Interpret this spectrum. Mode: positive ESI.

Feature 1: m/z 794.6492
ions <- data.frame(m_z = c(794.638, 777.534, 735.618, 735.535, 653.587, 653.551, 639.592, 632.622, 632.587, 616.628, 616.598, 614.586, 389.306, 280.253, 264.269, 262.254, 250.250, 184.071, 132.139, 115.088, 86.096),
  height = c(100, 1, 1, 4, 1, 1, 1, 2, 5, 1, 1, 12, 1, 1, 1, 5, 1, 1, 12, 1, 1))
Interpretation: A weak lead: HexCer 41:2;O3, C47H89NO9, [M+H-H2O]+. Confidence 0.51. RT = 7.6 min.
Peak formulas, by exact mass: 86.096 C5H12N+ | 132.139 C7H18NO+ | 262.254 C18H32N+ | 264.269 C18H34N+ | 389.306 C25H41O3+ | 614.586 C41H76NO2+ | 616.598 C45H76+• | 632.587 C37H78NO6+ | 632.622 C46H80+• | 639.592 C40H79O5+ | 653.587 C44H77O3+ | 735.618 C45H83O7+ (C2H5NO lost)

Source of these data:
Organism: Mus musculus
Sample: treatment: high-fat diet, diet reversed to control; material: sciatic nerve; time: 24 weeks of age; strain: C57BL/6
Data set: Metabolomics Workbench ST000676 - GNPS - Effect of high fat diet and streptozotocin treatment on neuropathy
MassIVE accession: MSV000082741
